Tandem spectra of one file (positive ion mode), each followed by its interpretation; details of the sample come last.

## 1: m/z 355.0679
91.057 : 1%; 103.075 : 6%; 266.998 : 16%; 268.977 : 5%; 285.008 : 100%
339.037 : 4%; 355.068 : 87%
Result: Likely siloxane background ion. Estimated probability 0.95. Observed at 22.7 min.

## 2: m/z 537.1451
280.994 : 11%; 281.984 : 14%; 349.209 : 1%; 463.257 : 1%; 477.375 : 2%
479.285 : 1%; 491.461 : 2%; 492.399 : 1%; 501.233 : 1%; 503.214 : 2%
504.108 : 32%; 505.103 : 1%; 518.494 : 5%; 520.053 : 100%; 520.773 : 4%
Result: Likely siloxane background ion. This scan alone may not settle the call. Estimated probability 0.93. Observed at 22.7 min.

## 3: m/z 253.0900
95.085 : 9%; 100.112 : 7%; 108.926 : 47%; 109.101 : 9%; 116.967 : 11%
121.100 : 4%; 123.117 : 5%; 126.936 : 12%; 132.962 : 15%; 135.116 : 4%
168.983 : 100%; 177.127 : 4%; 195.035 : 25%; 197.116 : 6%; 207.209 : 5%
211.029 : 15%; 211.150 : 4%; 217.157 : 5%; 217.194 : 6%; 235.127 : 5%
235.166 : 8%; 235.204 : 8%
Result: By mass alone: 123.117 C9H15+, 109.101 C8H13+, 95.085 C7H11+. Observed at 22.9 min.

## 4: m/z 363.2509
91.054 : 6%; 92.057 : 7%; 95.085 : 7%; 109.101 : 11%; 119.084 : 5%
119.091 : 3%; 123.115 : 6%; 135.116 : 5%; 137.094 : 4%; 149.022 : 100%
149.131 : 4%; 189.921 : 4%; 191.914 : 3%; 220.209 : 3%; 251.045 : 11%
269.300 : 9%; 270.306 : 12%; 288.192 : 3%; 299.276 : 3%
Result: C22H35O4+; most likely C22H34O4 as [M+H]+. No structure assigned. This scan alone may not settle the call. Estimated probability 0.92. Observed at 22.9 min.
Ranked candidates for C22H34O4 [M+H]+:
Diheptyl phthalate, CCCCCCCOC(=O)c1ccccc1C(=O)OCCCCCCC, p=0.08
2-tetradecoxycarbonylbenzoic acid, CCCCCCCCCCCCCCOC(=O)c1ccccc1C(=O)O, p=0.04
Diisoheptyl phthalate, CC(C)CCCCOC(=O)c1ccccc1C(=O)OCCCCC(C)C, p=0.04
something else, p=0.84
Annotated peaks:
149.131: C11H17+
149.022: C8H5O3+
135.116: C10H15+
123.115: C9H15+
119.084: C9H11+
109.101: C8H13+
95.085: C7H11+
91.054: C7H7+

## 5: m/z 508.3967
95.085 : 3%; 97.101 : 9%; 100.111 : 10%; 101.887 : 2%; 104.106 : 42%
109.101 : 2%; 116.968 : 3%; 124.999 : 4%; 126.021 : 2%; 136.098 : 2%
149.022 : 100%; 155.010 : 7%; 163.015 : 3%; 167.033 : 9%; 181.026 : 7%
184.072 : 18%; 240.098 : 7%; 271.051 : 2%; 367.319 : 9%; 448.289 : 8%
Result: By mass alone: 104.106 C5H14NO+, 100.111 C6H14N+, 97.101 C7H13+. Observed at 23.1 min.

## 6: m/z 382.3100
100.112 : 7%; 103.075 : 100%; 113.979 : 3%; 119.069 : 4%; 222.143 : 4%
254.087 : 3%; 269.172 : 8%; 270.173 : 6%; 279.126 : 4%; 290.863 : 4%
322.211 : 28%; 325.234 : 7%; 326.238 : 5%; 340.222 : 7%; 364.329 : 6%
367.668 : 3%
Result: By mass alone: 103.075 C5H11O2+, 100.112 C6H14N+. Observed at 23.3 min.

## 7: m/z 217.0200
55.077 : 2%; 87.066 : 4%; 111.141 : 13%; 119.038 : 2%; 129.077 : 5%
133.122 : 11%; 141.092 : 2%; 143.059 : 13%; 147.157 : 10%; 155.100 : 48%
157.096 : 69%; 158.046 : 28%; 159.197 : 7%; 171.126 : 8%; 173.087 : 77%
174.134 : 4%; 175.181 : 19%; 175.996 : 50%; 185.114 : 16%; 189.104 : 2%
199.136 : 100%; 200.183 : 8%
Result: Unassigned. Observed at 23.6 min.

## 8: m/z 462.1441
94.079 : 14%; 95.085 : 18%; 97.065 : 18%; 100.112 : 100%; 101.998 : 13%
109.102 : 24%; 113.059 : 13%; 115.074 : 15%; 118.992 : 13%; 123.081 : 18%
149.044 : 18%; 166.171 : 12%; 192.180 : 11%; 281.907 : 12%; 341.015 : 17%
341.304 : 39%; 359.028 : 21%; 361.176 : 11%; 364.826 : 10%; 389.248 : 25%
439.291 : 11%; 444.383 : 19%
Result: By mass alone: 123.081 C8H11O+, 100.112 C6H14N+, 97.065 C6H9O+, 95.085 C7H11+. Observed at 23.7 min.

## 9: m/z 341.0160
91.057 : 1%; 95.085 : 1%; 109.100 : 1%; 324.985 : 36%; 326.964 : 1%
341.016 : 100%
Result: Candidate ion formulas, none certain: C14H14ClN2O2S2+ 0.28. Observed at 23.8 min.

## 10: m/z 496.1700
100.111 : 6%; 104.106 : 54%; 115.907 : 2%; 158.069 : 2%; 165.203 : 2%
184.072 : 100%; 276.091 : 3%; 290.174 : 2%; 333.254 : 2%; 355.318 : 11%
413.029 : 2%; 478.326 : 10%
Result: Candidate ion formulas, none certain: C28H27NNaO6+ 0.10. By mass alone: 104.106 C5H14NO+, 100.111 C6H14N+. Observed at 23.8 min.

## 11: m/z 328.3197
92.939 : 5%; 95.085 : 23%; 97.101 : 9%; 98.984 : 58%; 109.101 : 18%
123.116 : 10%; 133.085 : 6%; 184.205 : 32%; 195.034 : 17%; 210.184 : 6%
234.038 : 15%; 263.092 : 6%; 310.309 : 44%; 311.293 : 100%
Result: Tentatively NAE 18:0, CCCCCCCCCCCCCCCCCC(=O)NCCO or a related isomer (C20H41NO2, [M+H]+). Estimated probability 0.65. Observed at 25.0 min.
Ranked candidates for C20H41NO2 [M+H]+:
NAE 18:0, CCCCCCCCCCCCCCCCCC(=O)NCCO, p=0.34
something else, p=0.66
Annotated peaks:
311.293: C20H39O2+
310.309: C20H40NO+
184.205: C12H26N+
123.116: C9H15+
109.101: C8H13+
97.101: C7H13+
95.085: C7H11+

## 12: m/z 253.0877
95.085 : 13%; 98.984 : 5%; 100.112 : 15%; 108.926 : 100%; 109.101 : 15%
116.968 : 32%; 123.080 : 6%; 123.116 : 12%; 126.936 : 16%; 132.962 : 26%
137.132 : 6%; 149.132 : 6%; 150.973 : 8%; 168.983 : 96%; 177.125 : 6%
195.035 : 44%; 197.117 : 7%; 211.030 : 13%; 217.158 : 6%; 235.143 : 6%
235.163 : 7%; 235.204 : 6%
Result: By mass alone: 149.132 C11H17+, 123.116 C9H15+, 109.101 C8H13+, 95.085 C7H11+. Observed at 25.1 min.

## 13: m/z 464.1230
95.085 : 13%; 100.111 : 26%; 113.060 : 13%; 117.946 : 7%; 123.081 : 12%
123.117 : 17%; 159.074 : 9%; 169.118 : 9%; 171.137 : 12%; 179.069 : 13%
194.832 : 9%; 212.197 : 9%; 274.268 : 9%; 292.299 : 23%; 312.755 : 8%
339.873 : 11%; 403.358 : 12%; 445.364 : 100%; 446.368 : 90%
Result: By mass alone: 171.137 C10H19O2+, 123.117 C9H15+, 123.081 C8H11O+, 100.111 C6H14N+, 95.085 C7H11+. Observed at 25.3 min.

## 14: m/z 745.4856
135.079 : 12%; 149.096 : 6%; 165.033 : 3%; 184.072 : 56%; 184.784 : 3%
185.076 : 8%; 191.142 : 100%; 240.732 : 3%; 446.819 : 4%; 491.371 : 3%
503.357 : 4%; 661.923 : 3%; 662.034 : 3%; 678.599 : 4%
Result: Candidate ion formulas, none certain: C43H69O10+ 0.22; C42H70N2O7P+ 0.09. By mass alone: 149.096 C10H13O+. Observed at 25.5 min.

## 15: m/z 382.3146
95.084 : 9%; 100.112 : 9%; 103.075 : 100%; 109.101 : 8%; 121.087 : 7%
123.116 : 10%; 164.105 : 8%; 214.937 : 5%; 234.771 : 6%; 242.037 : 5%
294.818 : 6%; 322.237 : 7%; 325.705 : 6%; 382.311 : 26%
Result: By mass alone: 123.116 C9H15+, 109.101 C8H13+, 103.075 C5H11O2+, 100.112 C6H14N+. Observed at 25.6 min.

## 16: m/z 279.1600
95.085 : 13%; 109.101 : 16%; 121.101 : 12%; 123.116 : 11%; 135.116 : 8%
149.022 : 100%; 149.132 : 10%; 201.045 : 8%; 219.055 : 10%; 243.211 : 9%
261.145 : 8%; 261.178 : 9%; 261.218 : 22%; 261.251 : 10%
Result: Candidate ion formulas, none certain: C13H27O4S+ 0.49. By mass alone: 149.132 C11H17+, 135.116 C10H15+, 123.116 C9H15+, 121.101 C9H13+, 109.101 C8H13+, 95.085 C7H11+. Observed at 25.8 min.

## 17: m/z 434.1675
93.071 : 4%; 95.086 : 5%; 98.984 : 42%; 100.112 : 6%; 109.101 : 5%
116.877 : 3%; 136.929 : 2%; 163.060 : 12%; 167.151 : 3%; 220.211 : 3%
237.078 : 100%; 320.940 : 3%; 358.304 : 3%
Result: By mass alone: 100.112 C6H14N+, 95.086 C7H11+. Observed at 25.9 min.

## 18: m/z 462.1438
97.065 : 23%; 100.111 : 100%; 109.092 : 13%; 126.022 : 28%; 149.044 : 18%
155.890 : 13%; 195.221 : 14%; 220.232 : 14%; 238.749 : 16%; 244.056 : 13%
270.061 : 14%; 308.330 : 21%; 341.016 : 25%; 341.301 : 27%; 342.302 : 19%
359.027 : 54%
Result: By mass alone: 100.111 C6H14N+, 97.065 C6H9O+. Observed at 26.0 min.

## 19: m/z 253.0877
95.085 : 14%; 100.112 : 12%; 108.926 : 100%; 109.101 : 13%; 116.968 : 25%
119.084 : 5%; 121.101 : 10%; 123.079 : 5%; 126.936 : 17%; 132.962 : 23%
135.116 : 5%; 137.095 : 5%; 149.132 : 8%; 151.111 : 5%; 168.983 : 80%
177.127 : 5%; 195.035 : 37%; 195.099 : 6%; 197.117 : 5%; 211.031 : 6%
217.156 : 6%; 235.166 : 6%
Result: By mass alone: 149.132 C11H17+, 137.095 C9H13O+, 135.116 C10H15+, 121.101 C9H13+, 109.101 C8H13+, 95.085 C7H11+. Observed at 26.1 min.

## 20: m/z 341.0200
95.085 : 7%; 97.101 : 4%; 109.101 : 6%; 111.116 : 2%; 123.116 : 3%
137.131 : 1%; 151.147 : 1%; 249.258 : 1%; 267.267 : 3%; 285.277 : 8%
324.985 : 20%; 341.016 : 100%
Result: By mass alone: 137.131 C10H17+, 123.116 C9H15+, 111.116 C8H15+, 109.101 C8H13+, 97.101 C7H13+, 95.085 C7H11+. Observed at 26.7 min.

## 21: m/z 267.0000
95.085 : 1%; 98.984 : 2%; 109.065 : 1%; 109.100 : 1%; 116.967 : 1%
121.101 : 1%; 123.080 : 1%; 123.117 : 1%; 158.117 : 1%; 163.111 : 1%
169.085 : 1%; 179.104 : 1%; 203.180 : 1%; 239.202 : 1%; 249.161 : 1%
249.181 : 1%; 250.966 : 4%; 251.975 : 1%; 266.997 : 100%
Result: Unknown. Observed at 26.7 min.

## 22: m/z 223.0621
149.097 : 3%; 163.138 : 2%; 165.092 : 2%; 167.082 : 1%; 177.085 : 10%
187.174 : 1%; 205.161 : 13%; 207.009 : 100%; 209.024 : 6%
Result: Likely siloxane background ion. This scan alone may not settle the call. Estimated probability 0.93. Observed at 26.7 min.

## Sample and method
Species: Mus musculus
Acquired on: LTQ Orbitrap Velos
Study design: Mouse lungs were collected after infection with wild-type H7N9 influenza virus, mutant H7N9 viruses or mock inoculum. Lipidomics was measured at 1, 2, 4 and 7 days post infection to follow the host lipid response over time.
Run details: time: 2 days; method: lipidomics LC-MS/MS positive mode, LTQ Orbitrap Velos; material: lung
Data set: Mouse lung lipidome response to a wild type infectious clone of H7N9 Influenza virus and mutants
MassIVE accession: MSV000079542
